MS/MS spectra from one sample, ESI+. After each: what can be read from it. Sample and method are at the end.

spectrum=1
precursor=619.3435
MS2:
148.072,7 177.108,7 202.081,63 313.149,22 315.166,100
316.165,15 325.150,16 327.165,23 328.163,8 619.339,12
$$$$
[M+Na]+ of C33H48N4O6; best candidate, uncertain: Stercobilinogen, CCC1C(=O)NC(Cc2[nH]c(Cc3[nH]c(CC4NC(=O)C(C)C4CC)c(C)c3CCC(=O)O)c(CCC(=O)O)c2C)C1C. Class: Tetrapyrroles and derivatives. (p = 0.66). RT = 5.7 min.
Chance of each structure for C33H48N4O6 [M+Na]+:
Stercobilinogen, CCC1C(=O)NC(Cc2[nH]c(Cc3[nH]c(CC4NC(=O)C(C)C4CC)c(C)c3CCC(=O)O)c(CCC(=O)O)c2C)C1C, p=0.66
something else, p=0.34

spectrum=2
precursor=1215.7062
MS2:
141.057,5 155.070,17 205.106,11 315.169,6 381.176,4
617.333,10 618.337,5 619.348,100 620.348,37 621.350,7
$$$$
Tentative composition C66H96N8NaO12+. Another ion of the same compound would help confirm this. Some main peaks are unassigned, so the spectrum may be mixed. RT = 5.7 min

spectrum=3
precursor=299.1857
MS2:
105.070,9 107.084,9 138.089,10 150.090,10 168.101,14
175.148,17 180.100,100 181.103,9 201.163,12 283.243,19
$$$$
By mass alone: 105.070 C8H9+. Tentative formulas, best first: C17H23N4O+, score 0.08. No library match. RT = 5.7 min

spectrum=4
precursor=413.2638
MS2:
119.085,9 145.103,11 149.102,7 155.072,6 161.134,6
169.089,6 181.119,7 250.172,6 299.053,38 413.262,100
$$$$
Tentative composition C24H38NaO4+. This scan alone may not settle the call. RT = 5.8 min

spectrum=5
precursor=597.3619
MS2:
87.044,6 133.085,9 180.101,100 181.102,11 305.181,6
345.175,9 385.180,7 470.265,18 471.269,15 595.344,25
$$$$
[M+H]+ of C33H48N4O6; best candidate, uncertain: Stercobilinogen, CCC1C(=O)NC(Cc2[nH]c(Cc3[nH]c(CC4NC(=O)C(C)C4CC)c(C)c3CCC(=O)O)c(CCC(=O)O)c2C)C1C. Class: Tetrapyrroles and derivatives. (p = 0.67). RT = 5.8 min.
Assigned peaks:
m/z 87.044 C4H7O2+
m/z 180.101 C10H14NO2+
m/z 305.181 C12H25N4O5+
m/z 345.175 C14H25N4O6+
m/z 471.269 C28H39O6+
Chance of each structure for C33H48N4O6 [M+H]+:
Stercobilinogen, CCC1C(=O)NC(Cc2[nH]c(Cc3[nH]c(CC4NC(=O)C(C)C4CC)c(C)c3CCC(=O)O)c(CCC(=O)O)c2C)C1C, p=0.67
something else, p=0.33

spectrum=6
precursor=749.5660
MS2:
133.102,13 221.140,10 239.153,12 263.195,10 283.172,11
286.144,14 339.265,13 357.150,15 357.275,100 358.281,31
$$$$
Tentative composition C48H77O6+. (p = 0.60). RT = 5.9 min.
Assigned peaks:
m/z 133.102 C10H13+
m/z 339.265 C24H35O+
m/z 357.150 C24H21O3+
m/z 357.275 C24H37O2+

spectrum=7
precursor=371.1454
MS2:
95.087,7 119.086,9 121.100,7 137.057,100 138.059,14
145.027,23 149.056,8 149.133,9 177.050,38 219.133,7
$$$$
Tentative composition C21H23O6+. Some main peaks are unassigned, so the spectrum may be mixed. RT = 5.9 min

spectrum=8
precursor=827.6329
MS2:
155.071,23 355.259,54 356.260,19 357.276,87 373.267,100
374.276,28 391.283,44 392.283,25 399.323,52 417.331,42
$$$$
No confident formula. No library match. RT = 5.9 min

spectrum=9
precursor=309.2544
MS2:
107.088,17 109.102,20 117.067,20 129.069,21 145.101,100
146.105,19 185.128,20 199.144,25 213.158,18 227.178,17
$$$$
Tentative composition C23H33+. Possibly formed in the source. (p = 0.82). RT = 5.9 min.
Assigned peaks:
m/z 109.102 C8H13+
m/z 129.069 C10H9+
m/z 145.101 C11H13+
m/z 227.178 C17H23+ (loss of C6H10)

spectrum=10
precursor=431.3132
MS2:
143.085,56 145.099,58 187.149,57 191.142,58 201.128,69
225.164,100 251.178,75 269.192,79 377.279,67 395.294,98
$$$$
The ion is C27H43O4+. RT = 6.0 min

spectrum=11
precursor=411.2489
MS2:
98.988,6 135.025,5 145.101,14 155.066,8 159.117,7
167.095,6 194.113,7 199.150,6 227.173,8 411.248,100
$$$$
The ion is C24H36NaO4+. Another ion of the same compound would help confirm this. RT = 6.1 min

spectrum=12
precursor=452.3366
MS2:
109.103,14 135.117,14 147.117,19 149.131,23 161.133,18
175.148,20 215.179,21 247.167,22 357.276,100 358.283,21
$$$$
Tentatively CC(=O)OC1CCC2(C)C(CCC3C2CC(O)C2(C)C(C(C)CCC(=O)O)CCC32)C1 or a related isomer (C26H42O5, [M+NH4]+). Class: Steroids and steroid derivatives. (p = 0.52). RT = 6.3 min.
Assigned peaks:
m/z 135.117 C10H15+
m/z 147.117 C11H15+
m/z 149.131 C11H17+
m/z 161.133 C12H17+
m/z 175.148 C13H19+
m/z 215.179 C16H23+
m/z 247.167 C16H23O2+
m/z 357.276 C24H37O2+ (loss of C2H9NO3)
Chance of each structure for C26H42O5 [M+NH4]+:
CC(=O)OC1CCC2(C)C(CCC3C2CC(O)C2(C)C(C(C)CCC(=O)O)CCC32)C1, p=0.30
CC(=O)OC1CC2C(CCC3CC(O)CCC32C)C2CCC(C(C)CCC(=O)O)C12C, p=0.13
CC(=O)OC1CCC2(C)C(C1)CC(O)C1C2CCC2(C)C(C(C)CCC(=O)O)CCC12, p=0.10
CC(=O)OC1CC2CC(O)CCC2(C)C2CCC3(C)C(C(C)CCC(=O)O)CCC3C12, p=0.05
CC(=O)OC1CCC2(C)C3CCC4(C)C(C(C)CCC(=O)O)CCC4C3CCC2(O)C1, p=0.05
something else, p=0.37

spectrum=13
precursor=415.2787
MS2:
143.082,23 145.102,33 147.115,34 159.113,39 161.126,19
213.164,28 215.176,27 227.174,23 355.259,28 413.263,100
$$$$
The ion is C24H40NaO4+. Class: Steroids and steroid derivatives. This scan alone may not settle the call. (p = 0.93). RT = 6.3 min.
Assigned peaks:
m/z 145.102 C11H13+
m/z 213.164 C16H21+
m/z 355.259 C22H36NaO2+ (loss of C2H4O2)

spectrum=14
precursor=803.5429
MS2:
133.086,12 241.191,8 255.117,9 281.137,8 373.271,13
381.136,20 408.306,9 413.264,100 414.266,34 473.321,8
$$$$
Tentative composition C48H76NaO8+. Class: Steroids and steroid derivatives. (p = 0.52). RT = 6.4 min.
Assigned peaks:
m/z 255.117 C20H15+

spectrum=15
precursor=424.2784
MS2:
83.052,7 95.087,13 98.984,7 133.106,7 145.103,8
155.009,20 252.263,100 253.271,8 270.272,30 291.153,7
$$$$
Tentative composition C20H43NO6P+. This scan alone may not settle the call. RT = 6.5 min

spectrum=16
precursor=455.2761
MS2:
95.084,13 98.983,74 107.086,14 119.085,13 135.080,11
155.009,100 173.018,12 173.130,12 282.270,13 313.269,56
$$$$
By mass alone: 119.085 C9H11+, 107.086 C8H11+. No confident formula. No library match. RT = 6.6 min

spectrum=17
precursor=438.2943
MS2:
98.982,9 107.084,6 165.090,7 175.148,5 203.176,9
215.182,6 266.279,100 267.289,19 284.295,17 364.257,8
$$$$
The ion is C21H45NO6P+. RT = 6.8 min

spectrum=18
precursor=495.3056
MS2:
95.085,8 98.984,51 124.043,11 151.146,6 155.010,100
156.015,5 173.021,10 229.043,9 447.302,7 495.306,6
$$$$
A weak lead: LPG O-18:2, C24H47O8P, [M+H]+. (p = 0.55). RT = 7.3 min.
Assigned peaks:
m/z 95.085 C7H11+
m/z 98.984 H4O4P+
m/z 151.146 C11H19+
m/z 155.010 C3H8O5P+
m/z 173.021 C3H10O6P+
m/z 495.306 C24H48O8P+ (precursor)

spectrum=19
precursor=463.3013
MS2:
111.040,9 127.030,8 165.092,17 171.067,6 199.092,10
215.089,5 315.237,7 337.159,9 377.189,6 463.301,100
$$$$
No confident formula. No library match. RT = 7.4 min

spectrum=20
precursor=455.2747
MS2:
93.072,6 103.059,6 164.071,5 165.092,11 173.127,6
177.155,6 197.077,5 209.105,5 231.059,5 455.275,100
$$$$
The ion is C26H40NaO5+. Another ion of the same compound would help confirm this. RT = 7.4 min

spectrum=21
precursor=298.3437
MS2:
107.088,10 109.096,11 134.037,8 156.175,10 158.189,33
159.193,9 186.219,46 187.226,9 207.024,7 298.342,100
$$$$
By mass alone: 158.189 C10H24N+. Tentative formulas, best first: C20H44N+, score 0.38. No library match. RT = 7.4 min

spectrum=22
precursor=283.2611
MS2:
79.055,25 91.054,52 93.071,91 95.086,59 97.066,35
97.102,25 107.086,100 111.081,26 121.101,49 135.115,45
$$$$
Ion C18H35O2+, likely [M+H]+ of C18H34O2; structure open. (p = 0.85). RT = 7.5 min.
Assigned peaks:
m/z 79.055 C6H7+
m/z 91.054 C7H7+
m/z 93.071 C7H9+
m/z 95.086 C7H11+
m/z 97.102 C7H13+
m/z 107.086 C8H11+
m/z 111.081 C7H11O+
m/z 121.101 C9H13+
m/z 135.115 C10H15+

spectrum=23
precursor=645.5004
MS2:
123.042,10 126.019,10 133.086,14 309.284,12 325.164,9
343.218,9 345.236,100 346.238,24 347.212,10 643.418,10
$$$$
No confident formula. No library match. RT = 7.6 min

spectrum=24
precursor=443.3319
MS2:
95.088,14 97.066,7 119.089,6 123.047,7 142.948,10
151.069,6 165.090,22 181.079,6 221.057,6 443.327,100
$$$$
By mass alone: 97.066 C6H9O+. No confident formula. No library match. RT = 7.8 min

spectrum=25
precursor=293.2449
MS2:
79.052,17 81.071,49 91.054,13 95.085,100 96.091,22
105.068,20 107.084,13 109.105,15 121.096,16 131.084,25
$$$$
Ion C19H33O2+, likely [M+H]+ of C19H32O2; structure open. (p = 0.79). RT = 7.8 min.
Assigned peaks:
m/z 79.052 C6H7+
m/z 81.071 C6H9+
m/z 91.054 C7H7+
m/z 95.085 C7H11+
m/z 107.084 C8H11+
m/z 131.084 C10H11+

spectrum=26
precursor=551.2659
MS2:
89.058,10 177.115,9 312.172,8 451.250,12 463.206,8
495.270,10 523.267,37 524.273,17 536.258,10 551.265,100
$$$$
By mass alone: 89.058 C4H9O2+. Often a marker: 89.058 (polyethylene glycol unit); isomers are possible. No confident formula. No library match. RT = 7.9 min

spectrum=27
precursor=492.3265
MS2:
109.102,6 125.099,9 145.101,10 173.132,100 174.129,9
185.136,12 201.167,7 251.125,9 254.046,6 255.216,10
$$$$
Ion C28H46NO6+, likely [M+NH4]+ of C28H42O6; structure open. Class: Prenol lipids. This scan alone may not settle the call. (p = 0.81). RT = 8.2 min.
Assigned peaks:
m/z 145.101 C11H13+
m/z 173.132 C13H17+
m/z 251.125 C14H19O4+
Chance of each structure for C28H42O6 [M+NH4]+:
CC(=O)OCCOCCOCCOC(=O)C1(C)CCCC2(C)c3ccc(C(C)C)cc3CCC12 (in silico), p=0.13
COC(=O)CCOCCOCCOC(=O)C1(C)CCCC2(C)c3ccc(C(C)C)cc3CCC12 (in silico), p=0.03
something else, p=0.84

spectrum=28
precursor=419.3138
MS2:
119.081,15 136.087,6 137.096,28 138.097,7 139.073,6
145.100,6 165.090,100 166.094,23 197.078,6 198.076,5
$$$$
Ion C26H43O4+, likely [M+H]+ of C26H42O4; structure open. (p = 0.73). RT = 8.2 min.
Assigned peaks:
m/z 137.096 C9H13O+
m/z 139.073 C8H11O2+
m/z 145.100 C11H13+
m/z 165.090 C10H13O2+
m/z 197.078 C10H13O4+
Chance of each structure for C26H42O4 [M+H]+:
11'-Carboxy-alpha-chromanol, Cc1c(C)c2c(c(C)c1O)CCC(C)(CCCC(C)CCCC(C)CCC(=O)O)O2, p=0.50
CCCCCCOCCCCCCC(=O)C1(C)CCc2c(C)c(O)c(C)c(C)c2O1, p=0.03
something else, p=0.47

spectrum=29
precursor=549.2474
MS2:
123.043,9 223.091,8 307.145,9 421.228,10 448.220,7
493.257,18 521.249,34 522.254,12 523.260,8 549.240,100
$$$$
No confident formula. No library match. RT = 8.3 min

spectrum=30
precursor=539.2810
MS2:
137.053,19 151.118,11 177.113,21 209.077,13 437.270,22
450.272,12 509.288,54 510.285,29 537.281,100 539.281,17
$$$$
No confident formula. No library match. RT = 8.4 min

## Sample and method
Organisms in the study include: Homo sapiens, Bacteria
MS platform: Orbitrap Fusion
Preparation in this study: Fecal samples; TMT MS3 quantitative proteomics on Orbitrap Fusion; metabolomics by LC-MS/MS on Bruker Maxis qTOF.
Dataset: UC Severity Multiomics MSV000082094
Repository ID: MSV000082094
